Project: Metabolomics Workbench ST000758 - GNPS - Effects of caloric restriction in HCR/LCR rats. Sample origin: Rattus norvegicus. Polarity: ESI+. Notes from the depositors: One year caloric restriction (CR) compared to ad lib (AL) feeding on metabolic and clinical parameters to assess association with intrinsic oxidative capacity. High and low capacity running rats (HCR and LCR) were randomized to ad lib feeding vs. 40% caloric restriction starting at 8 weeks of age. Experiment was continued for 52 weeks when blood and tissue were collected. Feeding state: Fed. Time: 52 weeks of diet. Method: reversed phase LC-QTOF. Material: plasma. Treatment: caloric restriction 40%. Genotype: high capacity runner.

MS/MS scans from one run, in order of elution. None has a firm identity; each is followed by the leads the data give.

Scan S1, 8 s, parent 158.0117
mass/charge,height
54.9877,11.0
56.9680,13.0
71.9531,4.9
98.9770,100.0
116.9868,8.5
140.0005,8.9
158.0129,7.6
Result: Likely inorganic or metal-containing ion. Confidence 0.80.

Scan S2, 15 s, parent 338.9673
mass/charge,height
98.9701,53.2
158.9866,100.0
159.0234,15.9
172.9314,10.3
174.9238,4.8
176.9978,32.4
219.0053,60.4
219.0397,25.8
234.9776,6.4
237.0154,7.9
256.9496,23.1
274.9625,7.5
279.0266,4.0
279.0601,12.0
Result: Likely inorganic or metal-containing ion. Confidence 0.80.

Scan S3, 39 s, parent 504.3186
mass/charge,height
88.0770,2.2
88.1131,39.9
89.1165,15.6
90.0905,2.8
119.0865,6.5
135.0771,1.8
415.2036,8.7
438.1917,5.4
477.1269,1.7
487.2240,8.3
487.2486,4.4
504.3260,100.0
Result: Small ions: 119.0865 C9H11+, 88.1131 C5H14N+. Formula: undetermined. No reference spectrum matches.

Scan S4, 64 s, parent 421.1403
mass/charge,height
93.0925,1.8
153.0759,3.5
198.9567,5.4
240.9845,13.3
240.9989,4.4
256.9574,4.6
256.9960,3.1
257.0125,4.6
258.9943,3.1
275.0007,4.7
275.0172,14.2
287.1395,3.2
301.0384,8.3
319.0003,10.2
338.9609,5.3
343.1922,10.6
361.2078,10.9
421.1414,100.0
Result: Best ion formula, uncertain: C23H26KO5+. Another ion of the same compound would help confirm this.

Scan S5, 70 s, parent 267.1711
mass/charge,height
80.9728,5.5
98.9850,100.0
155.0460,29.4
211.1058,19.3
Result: Tentative formulas, best first: C12H28O4P+, score 0.30. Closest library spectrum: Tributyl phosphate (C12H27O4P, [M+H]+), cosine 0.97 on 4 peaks; too weak to name it.

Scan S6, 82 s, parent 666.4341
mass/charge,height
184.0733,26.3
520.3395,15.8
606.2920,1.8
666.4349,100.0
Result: Tentative formulas, best first: C33H65NO10P+, score 0.33. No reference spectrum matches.

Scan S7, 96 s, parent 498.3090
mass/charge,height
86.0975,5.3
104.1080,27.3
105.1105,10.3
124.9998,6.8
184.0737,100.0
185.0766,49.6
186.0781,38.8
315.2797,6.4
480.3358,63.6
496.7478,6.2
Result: Small ions: 104.1080 C5H14NO+, 86.0975 C5H12N+. Often a marker: 104.1080 (choline); isomers are possible. Formula: undetermined. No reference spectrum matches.

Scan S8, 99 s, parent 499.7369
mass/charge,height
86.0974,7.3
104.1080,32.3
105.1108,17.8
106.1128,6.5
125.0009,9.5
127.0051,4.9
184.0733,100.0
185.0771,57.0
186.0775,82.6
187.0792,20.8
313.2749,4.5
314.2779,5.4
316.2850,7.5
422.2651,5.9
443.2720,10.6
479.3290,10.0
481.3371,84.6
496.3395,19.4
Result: Small ions: 104.1080 C5H14NO+, 86.0974 C5H12N+. Often a marker: 104.1080 (choline); isomers are possible. Formula: undetermined. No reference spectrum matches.

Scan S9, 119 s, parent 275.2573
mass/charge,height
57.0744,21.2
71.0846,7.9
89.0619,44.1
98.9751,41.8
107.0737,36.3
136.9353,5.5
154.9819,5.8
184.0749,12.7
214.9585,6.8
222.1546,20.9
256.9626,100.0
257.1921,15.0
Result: Best ion formula, uncertain: C16H35O3+. This spectrum alone may not be enough to confirm it. Much of the strong signal is not assigned to this ion.

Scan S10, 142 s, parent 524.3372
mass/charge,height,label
86.0979,6.6,
104.1080,23.6,C5H14NO+
125.0002,11.5,C2H6O4P+
166.0628,5.6,C5H13NO3P+
184.0731,67.9,C5H15NO4P+
184.9622,4.5,
258.1099,11.3,C8H21NO6P+
341.3051,22.0,C21H41O3+
447.2861,9.6,C23H44O6P+
506.3588,100.0,
522.6927,13.8,
Result: Ion C25H51NO8P+, likely [M+H]+ of C25H50NO8P; structure open. Confidence 0.74.

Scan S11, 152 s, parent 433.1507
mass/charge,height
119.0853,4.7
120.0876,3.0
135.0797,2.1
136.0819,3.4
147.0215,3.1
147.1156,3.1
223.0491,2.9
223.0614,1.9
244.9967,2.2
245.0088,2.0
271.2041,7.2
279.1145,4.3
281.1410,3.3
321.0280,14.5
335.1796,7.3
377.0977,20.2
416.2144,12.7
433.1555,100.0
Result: Small ions: 119.0853 C9H11+. Formula: undetermined. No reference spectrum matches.

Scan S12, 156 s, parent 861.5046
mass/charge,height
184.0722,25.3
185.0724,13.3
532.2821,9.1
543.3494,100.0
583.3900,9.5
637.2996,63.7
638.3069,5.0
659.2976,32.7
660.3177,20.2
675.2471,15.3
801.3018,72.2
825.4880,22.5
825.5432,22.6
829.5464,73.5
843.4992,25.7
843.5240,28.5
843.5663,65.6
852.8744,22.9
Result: Mass differences fit H2O to 843.4992, 2 H2O to 825.4880. Formula: undetermined. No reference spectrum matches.

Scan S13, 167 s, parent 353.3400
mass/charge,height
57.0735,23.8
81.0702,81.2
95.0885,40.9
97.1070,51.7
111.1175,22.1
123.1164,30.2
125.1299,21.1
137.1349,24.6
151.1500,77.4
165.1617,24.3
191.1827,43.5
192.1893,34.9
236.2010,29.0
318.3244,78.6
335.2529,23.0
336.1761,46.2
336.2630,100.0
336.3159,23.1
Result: Mass differences fit NH3 to 336.3159. Small ions: 123.1164 C9H15+, 111.1175 C8H15+, 81.0702 C6H9+. Formula: undetermined. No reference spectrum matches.

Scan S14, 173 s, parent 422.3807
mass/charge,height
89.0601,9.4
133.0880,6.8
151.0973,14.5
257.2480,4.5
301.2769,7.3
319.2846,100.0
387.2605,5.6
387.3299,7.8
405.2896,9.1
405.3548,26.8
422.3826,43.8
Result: Mass differences fit NH3 to 405.3548. Small ions: 89.0601 C4H9O2+. Formula: undetermined. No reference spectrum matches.

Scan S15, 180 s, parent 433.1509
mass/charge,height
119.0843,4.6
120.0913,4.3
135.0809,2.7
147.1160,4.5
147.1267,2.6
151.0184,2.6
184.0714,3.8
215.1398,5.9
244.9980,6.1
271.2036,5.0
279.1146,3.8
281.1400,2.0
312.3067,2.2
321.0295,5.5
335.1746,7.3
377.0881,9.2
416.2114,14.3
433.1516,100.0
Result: Mass differences fit C4H8 to 377.0881, H3PO4 to 335.1746. Small ions: 135.0809 C9H11O+. Formula: undetermined. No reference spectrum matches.

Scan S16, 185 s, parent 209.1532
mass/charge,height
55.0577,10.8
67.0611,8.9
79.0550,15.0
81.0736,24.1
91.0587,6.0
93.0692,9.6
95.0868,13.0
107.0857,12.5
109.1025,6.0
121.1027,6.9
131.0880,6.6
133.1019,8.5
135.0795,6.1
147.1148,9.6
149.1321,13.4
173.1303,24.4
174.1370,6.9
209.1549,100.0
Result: Composition C13H21O2+; not identified further. Another ion of the same compound would help confirm this.

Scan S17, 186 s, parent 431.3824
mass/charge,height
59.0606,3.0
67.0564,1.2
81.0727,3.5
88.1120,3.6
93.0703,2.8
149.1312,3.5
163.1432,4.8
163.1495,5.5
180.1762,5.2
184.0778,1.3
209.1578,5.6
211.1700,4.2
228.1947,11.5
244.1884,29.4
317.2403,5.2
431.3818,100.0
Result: Small ions: 163.1495 C12H19+, 93.0703 C7H9+, 88.1120 C5H14N+, 59.0606 C2H7N2+. Formula: undetermined. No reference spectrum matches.

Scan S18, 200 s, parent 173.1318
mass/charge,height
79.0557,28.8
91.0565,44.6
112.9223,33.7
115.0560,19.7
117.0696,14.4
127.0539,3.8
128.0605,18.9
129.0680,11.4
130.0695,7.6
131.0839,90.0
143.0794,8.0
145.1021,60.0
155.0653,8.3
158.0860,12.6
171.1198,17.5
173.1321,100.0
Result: Best ion formula, uncertain: C13H17+. May be an in-source fragment.

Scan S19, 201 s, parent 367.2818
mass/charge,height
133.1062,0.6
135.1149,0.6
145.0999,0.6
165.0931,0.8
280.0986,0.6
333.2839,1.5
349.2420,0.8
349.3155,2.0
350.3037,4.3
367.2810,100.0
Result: Best ion formula, uncertain: C20H40NaO4+. Another ion of the same compound would help confirm this.

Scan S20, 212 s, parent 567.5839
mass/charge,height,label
184.0723,5.7,
284.2949,100.0,C18H38NO+
Result: Best ion formula, uncertain: C36H75N2O2+. Confidence 0.84.

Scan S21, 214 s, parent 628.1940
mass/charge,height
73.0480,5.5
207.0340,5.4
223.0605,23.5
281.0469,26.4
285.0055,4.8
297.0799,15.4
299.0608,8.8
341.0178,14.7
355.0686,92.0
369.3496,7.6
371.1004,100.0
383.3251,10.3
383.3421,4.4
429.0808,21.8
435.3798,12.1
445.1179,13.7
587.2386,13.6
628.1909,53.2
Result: Likely siloxane background ion. Confidence 0.95.

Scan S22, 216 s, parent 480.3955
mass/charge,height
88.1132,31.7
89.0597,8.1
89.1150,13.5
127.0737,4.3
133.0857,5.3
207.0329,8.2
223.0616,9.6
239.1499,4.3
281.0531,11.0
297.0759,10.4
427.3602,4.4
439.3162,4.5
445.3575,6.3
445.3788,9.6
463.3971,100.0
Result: Small ions: 89.0597 C4H9O2+, 88.1132 C5H14N+. Formula: undetermined. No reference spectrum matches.

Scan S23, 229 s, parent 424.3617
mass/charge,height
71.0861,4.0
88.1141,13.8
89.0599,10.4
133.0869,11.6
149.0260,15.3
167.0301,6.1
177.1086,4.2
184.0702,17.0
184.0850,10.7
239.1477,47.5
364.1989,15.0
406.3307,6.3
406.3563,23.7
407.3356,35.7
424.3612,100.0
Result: Mass differences fit NH3 to 407.3356. Small ions: 133.0869 C6H13O3+, 89.0599 C4H9O2+, 71.0861 C5H11+. Often a marker: 133.0869 (polyethylene glycol unit), 89.0599 (polyethylene glycol unit); isomers are possible. Formula: undetermined. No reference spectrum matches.

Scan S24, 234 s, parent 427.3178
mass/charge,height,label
88.1129,9.9,
184.0773,11.4,
203.0705,37.5,C12H11O3+
214.9575,6.2,
221.1530,100.0,C14H21O2+
233.1458,6.4,
233.1540,12.4,C15H21O2+
259.1313,35.6,
304.9994,7.4,
315.1986,28.0,
371.2548,12.2,
409.3488,38.3,
427.3199,64.7,precursor
Result: Best ion formula, uncertain: C28H43O3+. This scan alone may not settle the call. Confidence 0.71.

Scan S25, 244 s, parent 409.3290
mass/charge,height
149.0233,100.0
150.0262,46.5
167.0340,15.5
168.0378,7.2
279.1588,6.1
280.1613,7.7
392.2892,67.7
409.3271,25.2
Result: Best ion formula, uncertain: C23H46NaO4+. Another ion of the same compound would help confirm this.
